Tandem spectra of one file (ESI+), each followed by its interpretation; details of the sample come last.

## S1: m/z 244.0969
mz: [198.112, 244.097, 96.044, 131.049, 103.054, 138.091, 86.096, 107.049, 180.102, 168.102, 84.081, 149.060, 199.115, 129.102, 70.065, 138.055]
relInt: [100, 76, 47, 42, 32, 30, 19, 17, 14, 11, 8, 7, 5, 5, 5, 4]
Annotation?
Assigned ions: 131.049 C9H7O+, 107.049 C7H7O+, 103.054 C8H7+, 96.044 C5H6NO+. Best ion formula, uncertain: C14H14NO3+. tR 2.1 min.

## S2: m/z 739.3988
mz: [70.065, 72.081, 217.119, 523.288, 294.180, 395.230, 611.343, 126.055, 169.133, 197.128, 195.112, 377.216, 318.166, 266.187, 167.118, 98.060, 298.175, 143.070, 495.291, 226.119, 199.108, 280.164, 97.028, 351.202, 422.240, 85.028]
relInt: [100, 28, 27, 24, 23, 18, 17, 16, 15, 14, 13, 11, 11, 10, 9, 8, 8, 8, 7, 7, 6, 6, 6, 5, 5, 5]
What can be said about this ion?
By mass alone: 169.133 C9H17N2O+, 167.118 C9H15N2O+, 143.070 C7H11O3+, 126.055 C6H8NO2+, 98.060 C5H8NO+, 85.028 C4H5O2+, 72.081 C4H10N+, 70.065 C4H8N+. Possible markers: 70.065 (proline immonium). tR 2.1 min.

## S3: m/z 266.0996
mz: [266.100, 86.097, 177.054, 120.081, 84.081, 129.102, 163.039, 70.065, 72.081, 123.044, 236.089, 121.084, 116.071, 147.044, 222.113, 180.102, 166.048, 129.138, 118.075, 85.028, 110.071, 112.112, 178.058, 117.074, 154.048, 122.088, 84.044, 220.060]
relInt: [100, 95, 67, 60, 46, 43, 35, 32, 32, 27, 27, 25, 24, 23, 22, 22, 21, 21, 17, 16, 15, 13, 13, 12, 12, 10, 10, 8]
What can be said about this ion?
Mass differences fit CH2O to 236.089. By mass alone: 129.102 C6H13N2O+, 123.044 C7H7O2+, 120.081 C8H10N+, 116.071 C5H10NO2+, 86.097 C5H12N+, 84.081 C5H10N+, 72.081 C4H10N+, 70.065 C4H8N+. Possible markers: 120.081 (phenylalanine immonium), 86.097 (leucine or isoleucine immonium), 84.081 (lysine or pipecolate immonium). tR 2.1 min.

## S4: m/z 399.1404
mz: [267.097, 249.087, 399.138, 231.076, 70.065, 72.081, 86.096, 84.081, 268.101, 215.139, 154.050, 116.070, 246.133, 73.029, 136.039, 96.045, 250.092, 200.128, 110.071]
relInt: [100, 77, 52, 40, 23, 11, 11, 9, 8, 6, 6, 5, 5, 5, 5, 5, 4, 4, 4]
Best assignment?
Ranked ion formulas (unconfirmed): C17H23N2O9+, score 0.58. Top candidate: [M+H]+ of C17H22N2O9. If C17H23N2O9+: fragment formulas: 267.097 C12H15N2O5+, 249.087 C12H13N2O4+, 231.076 C12H11N2O3+, 86.096 C5H12N+, 72.081 C4H10N+, 70.065 C4H8N+. tR 2.1 min.

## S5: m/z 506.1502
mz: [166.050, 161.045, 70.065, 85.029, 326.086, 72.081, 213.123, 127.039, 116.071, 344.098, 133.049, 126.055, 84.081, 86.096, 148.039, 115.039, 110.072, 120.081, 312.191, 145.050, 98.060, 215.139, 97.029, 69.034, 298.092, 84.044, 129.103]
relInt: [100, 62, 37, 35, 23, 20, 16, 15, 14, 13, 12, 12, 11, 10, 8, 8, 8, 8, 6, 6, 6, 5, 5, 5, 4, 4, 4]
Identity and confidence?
Mass differences fit C6H10O5 to 344.098, C6H12O6 to 326.086. By mass alone: 161.045 C6H9O5+, 127.039 C6H7O3+, 126.055 C6H8NO2+, 116.071 C5H10NO2+, 85.029 C4H5O2+, 84.081 C5H10N+, 72.081 C4H10N+, 70.065 C4H8N+. Possible markers: 70.065 (proline immonium). tR 2.1 min.

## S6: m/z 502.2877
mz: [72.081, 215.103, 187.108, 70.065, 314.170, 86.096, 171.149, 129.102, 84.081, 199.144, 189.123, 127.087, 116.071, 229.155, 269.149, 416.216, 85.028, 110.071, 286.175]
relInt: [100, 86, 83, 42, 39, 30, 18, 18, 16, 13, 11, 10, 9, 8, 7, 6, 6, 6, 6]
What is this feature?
Ranked ion formulas (unconfirmed): C25H41N3NaO6+, score 0.12. By mass alone: 171.149 C9H19N2O+, 129.102 C6H13N2O+, 127.087 C6H11N2O+, 116.071 C5H10NO2+, 86.096 C5H12N+, 84.081 C5H10N+, 72.081 C4H10N+, 70.065 C4H8N+. Possible markers: 86.096 (leucine or isoleucine immonium), 84.081 (lysine or pipecolate immonium), 70.065 (proline immonium). tR 2.1 min.

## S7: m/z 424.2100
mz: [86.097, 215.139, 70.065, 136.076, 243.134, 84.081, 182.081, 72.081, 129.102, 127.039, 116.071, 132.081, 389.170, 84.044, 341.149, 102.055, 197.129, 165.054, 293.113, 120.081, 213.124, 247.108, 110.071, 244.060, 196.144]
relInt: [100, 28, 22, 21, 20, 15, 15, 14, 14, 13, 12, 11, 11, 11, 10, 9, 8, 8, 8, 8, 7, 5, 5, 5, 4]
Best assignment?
Main product ions: 215.139 C10H19N2O3+, 86.097 C5H12N+. [M+H]+ of C20H29N3O7; a weak lead is Glu-Leu-Tyr, CC(C)CC(NC(=O)C(N)CCC(=O)O)C(=O)NC(Cc1ccc(O)cc1)C(=O)O or something close to it. tR 2.1 min.
Candidates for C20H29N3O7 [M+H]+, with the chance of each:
  Glu-Leu-Tyr, CC(C)CC(NC(=O)C(N)CCC(=O)O)C(=O)NC(Cc1ccc(O)cc1)C(=O)O (0.07)
  Leu-Glu-Tyr, CC(C)CC(N)C(=O)NC(CCC(=O)O)C(=O)NC(Cc1ccc(O)cc1)C(=O)O (0.05)
  Glu-Ile-Tyr, CCC(C)C(NC(=O)C(N)CCC(=O)O)C(=O)NC(Cc1ccc(O)cc1)C(=O)O (0.04)
  Ile-Glu-Tyr, CCC(C)C(N)C(=O)NC(CCC(=O)O)C(=O)NC(Cc1ccc(O)cc1)C(=O)O (0.03)
  something else (0.81)

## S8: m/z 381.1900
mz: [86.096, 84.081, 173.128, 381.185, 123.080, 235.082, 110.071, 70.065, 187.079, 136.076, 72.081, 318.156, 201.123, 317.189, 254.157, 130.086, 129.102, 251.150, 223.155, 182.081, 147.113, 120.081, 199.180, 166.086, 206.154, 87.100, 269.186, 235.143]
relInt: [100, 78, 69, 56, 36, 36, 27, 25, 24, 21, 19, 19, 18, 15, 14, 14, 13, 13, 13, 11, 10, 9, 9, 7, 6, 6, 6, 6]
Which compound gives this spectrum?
By mass alone: 173.128 C8H17N2O2+, 136.076 C8H10NO+, 123.080 C8H11O+, 110.071 C5H8N3+, 86.096 C5H12N+, 84.081 C5H10N+, 72.081 C4H10N+, 70.065 C4H8N+. Possible markers: 136.076 (tyrosine immonium), 110.071 (histidine immonium), 86.096 (leucine or isoleucine immonium). tR 2.2 min.

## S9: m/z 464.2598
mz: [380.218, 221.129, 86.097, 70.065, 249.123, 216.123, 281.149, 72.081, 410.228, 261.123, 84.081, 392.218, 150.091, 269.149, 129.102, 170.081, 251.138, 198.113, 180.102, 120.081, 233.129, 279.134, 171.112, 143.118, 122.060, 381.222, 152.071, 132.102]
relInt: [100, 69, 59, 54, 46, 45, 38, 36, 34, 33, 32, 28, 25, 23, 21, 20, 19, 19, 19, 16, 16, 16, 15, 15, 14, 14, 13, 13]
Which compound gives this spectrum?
Ranked ion formulas (unconfirmed): C20H38N3O9+, score 0.12. Mass differences fit 3 H2O to 410.228. By mass alone: 170.081 C8H12NO3+, 150.091 C9H12NO+, 129.102 C6H13N2O+, 120.081 C8H10N+, 86.097 C5H12N+, 84.081 C5H10N+, 72.081 C4H10N+, 70.065 C4H8N+. Possible markers: 120.081 (phenylalanine immonium), 86.097 (leucine or isoleucine immonium), 84.081 (lysine or pipecolate immonium). tR 2.2 min.

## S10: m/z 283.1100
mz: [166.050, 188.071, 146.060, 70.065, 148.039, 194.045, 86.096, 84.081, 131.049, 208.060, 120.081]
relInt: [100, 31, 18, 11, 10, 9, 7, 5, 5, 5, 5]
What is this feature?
Ranked ion formulas (unconfirmed): C13H19N2O3S+, score 0.14. By mass alone: 86.096 C5H12N+, 84.081 C5H10N+, 70.065 C4H8N+. tR 2.2 min.

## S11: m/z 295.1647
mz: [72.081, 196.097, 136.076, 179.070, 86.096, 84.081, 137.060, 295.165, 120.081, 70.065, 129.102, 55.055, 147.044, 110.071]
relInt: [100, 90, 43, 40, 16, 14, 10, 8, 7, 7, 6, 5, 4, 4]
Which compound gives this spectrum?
Main product ions: 196.097 C10H14NO3+, 136.076 C8H10NO+, 72.081 C4H10N+. [M+H]+ of C15H22N2O4; a weak lead is COC(=O)C(Cc1ccc(O)cc1)NC(=O)C(N)C(C)C or something close to it. tR 2.2 min.
Candidates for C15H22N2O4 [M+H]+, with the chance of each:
  COC(=O)C(Cc1ccc(O)cc1)NC(=O)C(N)C(C)C (0.54)
  something else (0.46)

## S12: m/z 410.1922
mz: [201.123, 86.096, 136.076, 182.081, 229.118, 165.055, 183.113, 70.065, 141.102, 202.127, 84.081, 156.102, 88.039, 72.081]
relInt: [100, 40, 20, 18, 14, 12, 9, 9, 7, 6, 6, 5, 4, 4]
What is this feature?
Peaks explained: 201.123 C9H17N2O3+, 86.096 C5H12N+. [M+H]+ of C19H27N3O7; a weak lead is Asp-Ile-Tyr, CCC(C)C(NC(=O)C(N)CC(=O)O)C(=O)NC(Cc1ccc(O)cc1)C(=O)O or something close to it. tR 2.2 min.
Candidates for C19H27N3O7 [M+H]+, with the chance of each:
  Asp-Ile-Tyr, CCC(C)C(NC(=O)C(N)CC(=O)O)C(=O)NC(Cc1ccc(O)cc1)C(=O)O (0.32)
  Asp-Leu-Tyr, CC(C)CC(NC(=O)C(N)CC(=O)O)C(=O)NC(Cc1ccc(O)cc1)C(=O)O (0.08)
  something else (0.60)

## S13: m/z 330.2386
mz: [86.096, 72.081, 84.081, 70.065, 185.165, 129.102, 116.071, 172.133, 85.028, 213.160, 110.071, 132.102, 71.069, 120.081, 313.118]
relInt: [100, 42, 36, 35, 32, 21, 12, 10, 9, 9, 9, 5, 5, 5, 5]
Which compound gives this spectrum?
Main product ions: 86.096 C5H12N+, 84.081 C5H10N+, 72.081 C4H10N+. Likely formula C16H31N3O4 ([M+H]+, ion C16H32N3O4+). tR 2.3 min.
Candidates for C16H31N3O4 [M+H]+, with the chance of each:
  Leu-Val-Val, CC(C)CC(N)C(=O)NC(C(=O)NC(C(=O)O)C(C)C)C(C)C (0.11)
  Ile-Val-Val, CCC(C)C(N)C(=O)NC(C(=O)NC(C(=O)O)C(C)C)C(C)C (0.05)
  Val-Ile-Val, CCC(C)C(NC(=O)C(N)C(C)C)C(=O)NC(C(=O)O)C(C)C (0.05)
  Val-Leu-Val, CC(C)CC(NC(=O)C(N)C(C)C)C(=O)NC(C(=O)O)C(C)C (0.03)
  something else (0.76)

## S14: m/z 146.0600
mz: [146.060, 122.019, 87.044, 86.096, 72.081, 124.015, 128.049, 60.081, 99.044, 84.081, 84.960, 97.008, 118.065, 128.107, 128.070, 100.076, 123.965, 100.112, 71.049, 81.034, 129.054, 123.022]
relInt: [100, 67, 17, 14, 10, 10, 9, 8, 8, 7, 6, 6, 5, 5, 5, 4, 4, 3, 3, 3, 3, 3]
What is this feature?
Main product ions: 128.049 C9H6N+, 118.065 C8H8N+, 81.034 C5H5O+. Composition C9H8NO+; not identified further. tR 2.3 min.

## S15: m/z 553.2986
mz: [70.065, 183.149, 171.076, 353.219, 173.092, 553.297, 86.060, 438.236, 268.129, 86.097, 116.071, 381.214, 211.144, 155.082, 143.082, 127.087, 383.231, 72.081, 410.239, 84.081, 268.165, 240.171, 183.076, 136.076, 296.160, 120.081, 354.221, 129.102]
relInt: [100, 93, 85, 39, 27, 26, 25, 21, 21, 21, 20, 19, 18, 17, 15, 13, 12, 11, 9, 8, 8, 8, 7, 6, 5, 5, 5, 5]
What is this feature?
Peaks explained: 183.149 C10H19N2O+, 70.065 C4H8N+. Likely formula C25H40N6O8 ([M+H]+, ion C25H41N6O8+). tR 2.3 min.

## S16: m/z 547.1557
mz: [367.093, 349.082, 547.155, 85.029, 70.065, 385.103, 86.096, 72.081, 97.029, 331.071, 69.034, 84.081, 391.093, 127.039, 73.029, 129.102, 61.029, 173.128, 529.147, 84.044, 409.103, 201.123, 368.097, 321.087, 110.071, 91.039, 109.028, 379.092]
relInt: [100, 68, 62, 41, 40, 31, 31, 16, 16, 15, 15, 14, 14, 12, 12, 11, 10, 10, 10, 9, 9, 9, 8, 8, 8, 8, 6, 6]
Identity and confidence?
Main product ions: 367.093 C19H15N2O6+, 349.082 C19H13N2O5+, 85.029 C4H5O2+, 70.065 C4H8N+. Best ion formula, uncertain: C25H27N2O12+. tR 2.3 min.

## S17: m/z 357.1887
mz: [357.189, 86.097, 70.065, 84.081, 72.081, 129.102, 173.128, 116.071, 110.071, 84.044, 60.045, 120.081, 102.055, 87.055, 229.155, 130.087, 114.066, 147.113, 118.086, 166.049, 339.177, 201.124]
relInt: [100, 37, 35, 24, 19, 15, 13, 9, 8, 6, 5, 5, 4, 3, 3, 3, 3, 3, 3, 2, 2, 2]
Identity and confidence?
Ranked ion formulas (unconfirmed): C14H25N6O5+, score 0.46. By mass alone: 173.128 C8H17N2O2+, 129.102 C6H13N2O+, 116.071 C5H10NO2+, 110.071 C5H8N3+, 86.097 C5H12N+, 84.081 C5H10N+, 72.081 C4H10N+, 70.065 C4H8N+. Possible markers: 110.071 (histidine immonium), 86.097 (leucine or isoleucine immonium), 84.081 (lysine or pipecolate immonium). tR 2.3 min.

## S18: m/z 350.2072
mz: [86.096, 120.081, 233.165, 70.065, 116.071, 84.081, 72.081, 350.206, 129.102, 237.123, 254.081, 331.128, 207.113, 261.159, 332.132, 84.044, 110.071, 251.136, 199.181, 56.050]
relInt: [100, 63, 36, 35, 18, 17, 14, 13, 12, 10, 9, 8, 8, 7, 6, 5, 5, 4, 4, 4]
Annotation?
Assigned ions: 120.081 C8H10N+, 86.096 C5H12N+. [M+H]+ of C18H27N3O4; a weak lead is Phe-Ile-Ala, CCC(C)C(NC(=O)C(N)Cc1ccccc1)C(=O)NC(C)C(=O)O or something close to it. Class: Polypeptides. tR 2.3 min.
Candidates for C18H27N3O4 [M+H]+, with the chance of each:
  Phe-Ile-Ala, CCC(C)C(NC(=O)C(N)Cc1ccccc1)C(=O)NC(C)C(=O)O (0.05)
  Leu-Phe-Ala, CC(C)CC(N)C(=O)NC(Cc1ccccc1)C(=O)NC(C)C(=O)O (0.05)
  Ile-Phe-Ala, CCC(C)C(N)C(=O)NC(Cc1ccccc1)C(=O)NC(C)C(=O)O (0.04)
  Phe-Ala-Ile, CCC(C)C(NC(=O)C(C)NC(=O)C(N)Cc1ccccc1)C(=O)O (0.03)
  something else (0.83)

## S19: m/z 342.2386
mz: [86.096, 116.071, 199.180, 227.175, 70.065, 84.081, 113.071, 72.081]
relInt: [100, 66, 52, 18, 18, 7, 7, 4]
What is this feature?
Peaks explained: 227.175 C12H23N2O2+, 199.180 C11H23N2O+, 116.071 C5H10NO2+, 86.096 C5H12N+, 84.081 C5H10N+, 70.065 C4H8N+. [M+H]+ of C17H31N3O4; a weak lead is Ile-Ile-Pro, CCC(C)C(N)C(=O)NC(C(=O)N1CCCC1C(=O)O)C(C)CC or something close to it. Class: Carboxylic acids and derivatives. tR 2.3 min.
Candidates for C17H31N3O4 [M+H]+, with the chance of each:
  Ile-Ile-Pro, CCC(C)C(N)C(=O)NC(C(=O)N1CCCC1C(=O)O)C(C)CC (0.25)
  Ile-Leu-Pro, CCC(C)C(N)C(=O)NC(CC(C)C)C(=O)N1CCCC1C(=O)O (0.08)
  Leu-Ile-Pro, CCC(C)C(NC(=O)C(N)CC(C)C)C(=O)N1CCCC1C(=O)O (0.05)
  Leu-Leu-Pro, CC(C)CC(N)C(=O)NC(CC(C)C)C(=O)N1CCCC1C(=O)O (0.05)
  something else (0.57)

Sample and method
Species: Homo sapiens
MS platform: Q Exactive
Preparation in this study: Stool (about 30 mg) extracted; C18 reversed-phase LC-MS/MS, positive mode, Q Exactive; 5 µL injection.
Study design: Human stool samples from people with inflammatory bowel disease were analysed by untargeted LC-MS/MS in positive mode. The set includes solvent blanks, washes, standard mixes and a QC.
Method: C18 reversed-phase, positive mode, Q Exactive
Clinical group: inflammatory bowel disease
Material: feces
Project: SEED - Hyperbaric
